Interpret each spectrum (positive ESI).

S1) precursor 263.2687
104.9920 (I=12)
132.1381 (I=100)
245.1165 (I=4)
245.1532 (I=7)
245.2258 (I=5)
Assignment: Tentative composition C14H35N2O2+. (p = 0.74). RT = 14.2 min.
Peak formulas, by exact mass: 132.1381 C7H18NO+

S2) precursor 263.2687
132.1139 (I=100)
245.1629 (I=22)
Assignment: Tentative composition C14H35N2O2+. A better scan would help confirm this. (p = 0.73). RT = 14.2 min

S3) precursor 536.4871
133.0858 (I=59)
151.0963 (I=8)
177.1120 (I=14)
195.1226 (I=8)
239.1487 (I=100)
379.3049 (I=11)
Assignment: Fragments with one fitting formula: 151.0963 C6H15O4+, 133.0858 C6H13O3+. RT = 14.2 min

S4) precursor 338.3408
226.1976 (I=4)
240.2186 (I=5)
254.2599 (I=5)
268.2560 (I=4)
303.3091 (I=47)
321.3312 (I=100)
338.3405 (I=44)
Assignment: The ion is C22H44NO+. A better scan would help confirm this. Some main peaks are unassigned, so the spectrum may be mixed. RT = 14.3 min

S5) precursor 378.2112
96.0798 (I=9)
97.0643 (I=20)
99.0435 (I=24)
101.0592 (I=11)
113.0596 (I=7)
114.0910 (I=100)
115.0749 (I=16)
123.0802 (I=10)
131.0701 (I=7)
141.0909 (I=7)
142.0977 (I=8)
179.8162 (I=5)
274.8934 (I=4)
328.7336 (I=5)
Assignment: Tentative composition C17H32NO8+. (p = 0.64). RT = 14.3 min.
Peak formulas, by exact mass: 141.0909 C8H13O2+; 131.0701 C6H11O3+; 123.0802 C8H11O+; 115.0749 C6H11O2+; 114.0910 C6H12NO+; 113.0596 C6H9O2+; 101.0592 C5H9O2+; 99.0435 C5H7O2+; 97.0643 C6H9O+; 96.0798 C6H10N+

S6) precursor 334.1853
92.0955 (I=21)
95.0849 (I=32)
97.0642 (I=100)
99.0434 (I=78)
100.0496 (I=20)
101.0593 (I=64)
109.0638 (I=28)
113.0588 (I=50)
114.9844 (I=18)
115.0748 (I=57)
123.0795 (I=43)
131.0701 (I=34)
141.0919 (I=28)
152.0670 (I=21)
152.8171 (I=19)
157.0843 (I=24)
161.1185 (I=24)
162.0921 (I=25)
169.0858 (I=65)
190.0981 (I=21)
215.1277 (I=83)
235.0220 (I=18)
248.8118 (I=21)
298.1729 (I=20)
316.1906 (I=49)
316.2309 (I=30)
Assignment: Ranked ion formulas (unconfirmed): C15H28NO7+ (score 0.46, explains 56%). Fragments with one fitting formula: 131.0701 C6H11O3+, 101.0593 C5H9O2+, 95.0849 C7H11+. RT = 14.3 min

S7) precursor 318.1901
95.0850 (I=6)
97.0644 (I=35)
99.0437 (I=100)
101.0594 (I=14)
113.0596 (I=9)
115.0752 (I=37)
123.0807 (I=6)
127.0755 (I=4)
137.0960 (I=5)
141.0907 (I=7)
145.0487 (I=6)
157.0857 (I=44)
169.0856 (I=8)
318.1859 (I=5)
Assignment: Ion C15H28NO6+, likely [M+NH4]+ of C15H24O6; structure open. (p = 0.87). RT = 14.3 min.
Possible structures for C15H24O6 [M+NH4]+ (probability): CC=COC1C(C2COC(C)(C)O2)OC2OC(C)(C)OC21, p=0.11; other, p=0.89
Peak formulas, by exact mass: 169.0856 C9H13O3+; 157.0857 C8H13O3+; 145.0487 C6H9O4+; 141.0907 C8H13O2+; 137.0960 C9H13O+; 127.0755 C7H11O2+; 123.0807 C8H11O+; 115.0752 C6H11O2+; 113.0596 C6H9O2+; 101.0594 C5H9O2+; 99.0437 C5H7O2+; 97.0644 C6H9O+; 95.0850 C7H11+

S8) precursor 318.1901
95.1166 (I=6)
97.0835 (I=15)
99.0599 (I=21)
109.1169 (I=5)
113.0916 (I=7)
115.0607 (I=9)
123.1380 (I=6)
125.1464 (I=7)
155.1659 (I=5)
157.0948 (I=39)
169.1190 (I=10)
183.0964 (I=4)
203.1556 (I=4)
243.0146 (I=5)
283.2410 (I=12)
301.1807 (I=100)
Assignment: The ion is C15H28NO6+. A better scan would help confirm this. Some main peaks are unassigned, so the spectrum may be mixed. RT = 14.3 min

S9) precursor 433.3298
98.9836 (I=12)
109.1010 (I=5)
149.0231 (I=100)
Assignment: Tentative composition C27H45O4+. (p = 0.87). RT = 14.3 min.
Peak formulas, by exact mass: 149.0231 C8H5O3+; 109.1010 C8H13+

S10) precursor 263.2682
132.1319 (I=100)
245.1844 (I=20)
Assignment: Tentative composition C14H35N2O2+. A better scan would help confirm this. Some main peaks are unassigned, so the spectrum may be mixed. RT = 14.4 min

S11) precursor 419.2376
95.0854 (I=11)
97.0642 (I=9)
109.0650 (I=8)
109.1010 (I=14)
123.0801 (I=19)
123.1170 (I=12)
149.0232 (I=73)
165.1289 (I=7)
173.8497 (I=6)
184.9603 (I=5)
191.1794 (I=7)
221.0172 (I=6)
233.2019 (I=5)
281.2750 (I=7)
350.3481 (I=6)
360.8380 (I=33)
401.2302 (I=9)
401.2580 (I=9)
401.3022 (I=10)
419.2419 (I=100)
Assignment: Tentative composition C22H36NaO6+. A better scan would help confirm this. (p = 0.69). RT = 14.4 min.
Peak formulas, by exact mass: 419.2419 precursor; 401.2302 C22H34NaO5+ (loss of H2O); 191.1794 C14H23+; 149.0232 C8H5O3+; 123.1170 C9H15+; 123.0801 C8H11O+; 109.1010 C8H13+; 109.0650 C7H9O+; 97.0642 C6H9O+; 95.0854 C7H11+

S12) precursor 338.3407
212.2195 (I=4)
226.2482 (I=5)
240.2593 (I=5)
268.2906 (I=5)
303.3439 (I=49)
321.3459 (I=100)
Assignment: Tentative composition C22H44NO+. A better scan would help confirm this. Some main peaks are unassigned, so the spectrum may be mixed. RT = 14.4 min

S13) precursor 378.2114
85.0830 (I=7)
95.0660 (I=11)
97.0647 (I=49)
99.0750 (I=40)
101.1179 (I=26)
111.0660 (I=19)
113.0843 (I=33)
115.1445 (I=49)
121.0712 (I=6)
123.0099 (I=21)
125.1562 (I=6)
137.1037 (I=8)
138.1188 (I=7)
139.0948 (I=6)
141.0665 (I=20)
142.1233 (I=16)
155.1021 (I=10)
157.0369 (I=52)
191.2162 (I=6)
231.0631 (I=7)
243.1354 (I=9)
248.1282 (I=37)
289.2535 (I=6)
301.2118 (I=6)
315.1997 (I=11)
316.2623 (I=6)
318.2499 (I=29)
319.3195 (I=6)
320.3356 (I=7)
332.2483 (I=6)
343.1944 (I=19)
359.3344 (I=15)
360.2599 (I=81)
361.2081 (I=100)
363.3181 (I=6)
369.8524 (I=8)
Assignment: Fragments with one fitting formula: 111.0660 C4H7N4+, 97.0647 C6H9O+. RT = 14.4 min

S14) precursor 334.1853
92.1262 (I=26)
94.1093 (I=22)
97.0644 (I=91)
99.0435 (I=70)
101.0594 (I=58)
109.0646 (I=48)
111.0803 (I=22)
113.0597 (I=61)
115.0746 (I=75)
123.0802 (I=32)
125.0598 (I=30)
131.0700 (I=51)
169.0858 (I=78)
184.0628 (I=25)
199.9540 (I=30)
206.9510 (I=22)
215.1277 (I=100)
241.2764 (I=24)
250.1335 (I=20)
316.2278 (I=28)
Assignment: Ranked ion formulas (unconfirmed): C15H28NO7+ (score 0.65, explains 70%). If C15H28NO7+: fragment formulas: 215.1277 C11H19O4+, 169.0858 C9H13O3+, 131.0700 C6H11O3+, 125.0598 C7H9O2+, 123.0802 C8H11O+, 115.0746 C6H11O2+, 113.0597 C6H9O2+, 111.0803 C7H11O+, 109.0646 C7H9O+, 101.0594 C5H9O2+, 99.0435 C5H7O2+, 97.0644 C6H9O+. RT = 14.4 min

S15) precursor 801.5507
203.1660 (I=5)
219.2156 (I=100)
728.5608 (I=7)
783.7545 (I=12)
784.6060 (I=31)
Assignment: Tentative composition C48H73N4O6+. A better scan would help confirm this. Some main peaks are unassigned, so the spectrum may be mixed. RT = 14.6 min

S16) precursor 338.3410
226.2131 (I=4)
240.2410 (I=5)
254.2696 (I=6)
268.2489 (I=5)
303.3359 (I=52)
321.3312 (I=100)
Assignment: The ion is C22H44NO+. A better scan would help confirm this. Some main peaks are unassigned, so the spectrum may be mixed. RT = 14.6 min

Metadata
MS platform: LTQ Velos ETD
Run type: pooled QC
Method: LC-MS/MS lipidomics positive mode
Project: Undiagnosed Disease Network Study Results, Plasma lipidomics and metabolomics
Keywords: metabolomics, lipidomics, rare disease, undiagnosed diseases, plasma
